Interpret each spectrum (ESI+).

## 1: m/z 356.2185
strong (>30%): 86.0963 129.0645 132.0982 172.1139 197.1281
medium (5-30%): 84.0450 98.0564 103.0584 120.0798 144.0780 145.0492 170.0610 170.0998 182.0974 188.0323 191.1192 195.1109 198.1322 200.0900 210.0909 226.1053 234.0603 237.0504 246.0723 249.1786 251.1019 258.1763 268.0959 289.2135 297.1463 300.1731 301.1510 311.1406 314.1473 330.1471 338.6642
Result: Ion formula probably C17H30N3O5+. RT = 3.0 min

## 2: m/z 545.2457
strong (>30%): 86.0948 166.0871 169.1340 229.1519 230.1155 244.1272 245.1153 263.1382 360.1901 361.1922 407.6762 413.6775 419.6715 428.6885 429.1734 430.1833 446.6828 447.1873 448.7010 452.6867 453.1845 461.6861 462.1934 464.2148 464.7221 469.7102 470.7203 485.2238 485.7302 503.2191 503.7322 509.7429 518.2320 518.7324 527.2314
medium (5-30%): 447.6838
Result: Neutral losses: C2H4O2 to 485.2238. Fragments with one fitting formula: 169.1340 C9H17N2O+, 166.0871 C9H12NO2+. RT = 3.0 min

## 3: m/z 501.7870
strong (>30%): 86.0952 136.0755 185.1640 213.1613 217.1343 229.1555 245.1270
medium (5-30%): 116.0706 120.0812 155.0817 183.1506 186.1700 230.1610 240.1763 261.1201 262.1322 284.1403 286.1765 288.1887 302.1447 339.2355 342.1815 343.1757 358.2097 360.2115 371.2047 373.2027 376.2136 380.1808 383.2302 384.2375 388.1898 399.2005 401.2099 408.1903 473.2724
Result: Fragments with one fitting formula: 120.0812 C8H10N+, 116.0706 C5H10NO2+. Often a marker: 120.0812 (phenylalanine immonium); isomers are possible. RT = 3.3 min

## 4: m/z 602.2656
strong (>30%): 116.0705 [C5H10NO2+] 217.1326 [C13H17N2O+] 245.1314 340.1342
medium (5-30%): 86.0974 [C5H12N+] 120.0795 129.1091 167.0821 [C8H11N2O2+] 199.1055 215.0879 218.1498 [C9H20N3O3+] 220.9356 229.1558 [C11H21N2O3+] 230.1573 [C12H24NOS+] 246.1308 [C15H20NS+] 257.0937 263.1373 264.1418 [C15H22NOS+] 303.1711 [C17H23N2O3+] 312.1324 341.1358 342.1826 359.2315 360.1942 361.2018 442.2578 449.2112 [C23H33N2O5S+] 452.7512 456.1969 [C24H30N3O4S+] 459.2122 482.2419 483.8597 487.7122 543.2308 577.3066 583.3088
Result: Likely formula C29H39N5O7S ([M+H]+, ion C29H40N5O7S+). This scan alone may not settle the call. RT = 3.2 min.
Candidates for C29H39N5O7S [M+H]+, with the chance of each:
- CSCCC(NC(=O)C1CCC(=O)N1)C(=O)N1CCCC1C(=O)NC(Cc1ccccc1)C(=O)N1CCCC1C(=O)O (in silico): 0.18
- not listed: 0.82

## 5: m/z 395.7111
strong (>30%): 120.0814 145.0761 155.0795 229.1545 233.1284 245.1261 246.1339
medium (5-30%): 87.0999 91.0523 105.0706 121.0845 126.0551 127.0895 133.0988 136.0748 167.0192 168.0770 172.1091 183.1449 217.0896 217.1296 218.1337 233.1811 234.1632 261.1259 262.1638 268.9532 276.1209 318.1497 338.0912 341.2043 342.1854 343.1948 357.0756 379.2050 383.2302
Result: Fragments with one fitting formula: 145.0761 C9H9N2+, 126.0551 C6H8NO2+, 120.0814 C8H10N+, 105.0706 C8H9+. Often a marker: 120.0814 (phenylalanine immonium); isomers are possible. RT = 3.0 min

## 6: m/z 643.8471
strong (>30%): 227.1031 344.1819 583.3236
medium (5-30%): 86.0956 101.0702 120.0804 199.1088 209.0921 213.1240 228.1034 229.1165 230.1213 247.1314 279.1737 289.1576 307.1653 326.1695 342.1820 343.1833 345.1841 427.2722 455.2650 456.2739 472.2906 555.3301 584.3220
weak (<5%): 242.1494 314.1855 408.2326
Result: Fragments with one fitting formula: 120.0804 C8H10N+, 101.0702 C4H9N2O+, 86.0956 C5H12N+. RT = 3.0 min

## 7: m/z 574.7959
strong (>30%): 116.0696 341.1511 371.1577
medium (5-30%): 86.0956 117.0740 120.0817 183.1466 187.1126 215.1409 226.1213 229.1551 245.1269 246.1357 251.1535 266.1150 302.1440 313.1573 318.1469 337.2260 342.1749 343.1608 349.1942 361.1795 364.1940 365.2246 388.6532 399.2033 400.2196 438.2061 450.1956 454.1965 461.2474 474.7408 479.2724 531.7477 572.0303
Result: Fragments with one fitting formula: 120.0817 C8H10N+, 86.0956 C5H12N+. Often a marker: 120.0817 (phenylalanine immonium), 86.0956 (leucine or isoleucine immonium); isomers are possible. RT = 3.1 min

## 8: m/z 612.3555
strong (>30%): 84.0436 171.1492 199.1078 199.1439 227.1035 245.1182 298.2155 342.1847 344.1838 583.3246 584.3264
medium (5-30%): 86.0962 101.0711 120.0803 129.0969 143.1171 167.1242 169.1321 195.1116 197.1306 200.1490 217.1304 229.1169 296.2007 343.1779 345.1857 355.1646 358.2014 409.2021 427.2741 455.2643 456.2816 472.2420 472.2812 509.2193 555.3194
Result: Neutral losses: C2H4 to 584.3264. Fragments with one fitting formula: 120.0803 C8H10N+, 101.0711 C4H9N2O+, 86.0962 C5H12N+, 84.0436 C4H6NO+. Often a marker: 120.0803 (phenylalanine immonium), 86.0962 (leucine or isoleucine immonium), 84.0436 (glutamate or glutamine fragment); isomers are possible. RT = 3.3 min

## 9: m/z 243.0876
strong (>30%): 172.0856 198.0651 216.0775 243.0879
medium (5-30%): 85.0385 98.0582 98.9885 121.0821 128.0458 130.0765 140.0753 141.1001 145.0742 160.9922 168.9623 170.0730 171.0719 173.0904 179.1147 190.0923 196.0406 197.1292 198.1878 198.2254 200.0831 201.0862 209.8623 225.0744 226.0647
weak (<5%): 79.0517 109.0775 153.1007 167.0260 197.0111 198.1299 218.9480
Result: Ion formula C12H11N4O2+; adduct and structure open. This scan alone may not settle the call. RT = 3.0 min

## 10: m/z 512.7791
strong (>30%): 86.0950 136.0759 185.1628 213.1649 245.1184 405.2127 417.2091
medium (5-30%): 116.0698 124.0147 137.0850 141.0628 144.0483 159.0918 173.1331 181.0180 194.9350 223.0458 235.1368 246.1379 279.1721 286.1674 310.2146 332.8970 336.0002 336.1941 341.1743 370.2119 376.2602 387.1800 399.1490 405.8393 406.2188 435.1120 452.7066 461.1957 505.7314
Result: Fragments with one fitting formula: 173.1331 C13H17+, 159.0918 C10H11N2+, 136.0759 C8H10NO+, 116.0698 C5H10NO2+. Often a marker: 159.0918 (tryptophan immonium), 136.0759 (tyrosine immonium); isomers are possible. RT = 3.3 min

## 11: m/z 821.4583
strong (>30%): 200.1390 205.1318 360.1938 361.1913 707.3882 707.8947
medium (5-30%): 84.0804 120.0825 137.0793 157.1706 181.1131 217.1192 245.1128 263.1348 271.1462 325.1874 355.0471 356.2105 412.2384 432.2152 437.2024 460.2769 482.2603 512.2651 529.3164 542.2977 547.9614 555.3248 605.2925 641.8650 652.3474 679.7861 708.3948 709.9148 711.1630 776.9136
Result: Fragments with one fitting formula: 157.1706 C9H21N2+, 84.0804 C5H10N+. RT = 3.4 min

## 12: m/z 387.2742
strong (>30%): 205.1308 [C10H18N2NaO+]
medium (5-30%): 178.1194 [C9H17NNaO+] 179.1200 206.1325
weak (<5%): 84.9608 143.1203
Result: Ion formula probably C20H36N4NaO2+. This scan alone may not settle the call. RT = 3.4 min

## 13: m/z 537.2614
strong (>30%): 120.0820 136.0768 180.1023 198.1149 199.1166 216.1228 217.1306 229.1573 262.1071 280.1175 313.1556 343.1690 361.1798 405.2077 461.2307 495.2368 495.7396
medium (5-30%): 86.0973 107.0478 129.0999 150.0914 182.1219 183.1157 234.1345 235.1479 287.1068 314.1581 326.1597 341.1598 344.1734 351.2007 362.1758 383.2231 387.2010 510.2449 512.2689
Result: Fragments with one fitting formula: 86.0973 C5H12N+. Often a marker: 86.0973 (leucine or isoleucine immonium); isomers are possible. RT = 3.0 min

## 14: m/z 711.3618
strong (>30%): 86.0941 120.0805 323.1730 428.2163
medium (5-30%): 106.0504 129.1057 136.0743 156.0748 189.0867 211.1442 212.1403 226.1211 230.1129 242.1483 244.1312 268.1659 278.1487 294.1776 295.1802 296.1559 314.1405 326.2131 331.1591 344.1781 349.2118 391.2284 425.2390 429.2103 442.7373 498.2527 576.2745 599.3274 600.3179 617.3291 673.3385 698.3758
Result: Fragments with one fitting formula: 120.0805 C8H10N+, 106.0504 C3H8NO3+. Often a marker: 120.0805 (phenylalanine immonium); isomers are possible. RT = 3.2 min

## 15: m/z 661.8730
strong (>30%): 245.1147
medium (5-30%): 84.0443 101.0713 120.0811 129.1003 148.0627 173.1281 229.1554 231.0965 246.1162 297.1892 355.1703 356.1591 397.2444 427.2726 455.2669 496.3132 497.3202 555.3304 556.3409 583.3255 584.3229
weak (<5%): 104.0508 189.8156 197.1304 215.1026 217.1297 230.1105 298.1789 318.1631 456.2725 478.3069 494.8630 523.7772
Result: Fragments with one fitting formula: 120.0811 C8H10N+, 101.0713 C4H9N2O+, 84.0443 C4H6NO+. RT = 3.2 min

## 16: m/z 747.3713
strong (>30%): 233.1306 245.1137
medium (5-30%): 84.0462 86.0950 87.0988 110.0708 [C5H8N3+] 116.0684 120.0814 [C8H10N+] 136.0747 169.1345 [C9H17N2O+] 183.1512 195.1148 197.1291 [C10H17N2O2+] 201.1283 [C14H17O+] 212.1032 [C9H14N3O3+] 229.1573 233.1666 234.1290 [C17H16N+] 261.1230 [C14H17N2O3+] 262.1290 267.1151 296.1969 [C15H26N3O3+] 308.1988 326.1737 342.1893 343.1711 344.1830 358.2125 [C20H28N3O3+] 376.1873 [C19H26N3O5+] 377.1851 [C23H25N2O3+] 469.2434 486.2772 554.3348 583.3205 638.3430 [C35H48N3O8+] 678.8374
Result: Likely formula C39H50N6O9 ([M+H]+, ion C39H51N6O9+). Likely class: Polypeptides. This scan alone may not settle the call. RT = 3.5 min

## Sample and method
Sample origin: Cutibacterium acnes
Mass spectrometer: maXis
Run details: material: bacterial culture; strain: Propionibacterium acnes HL045PA1; method: polar C18 reverse phase, positive ESI, maXis Q-ToF; medium: reinforced clostridial medium with bile salts; extract: methanol; time: 72 h anaerobic incubation
Project: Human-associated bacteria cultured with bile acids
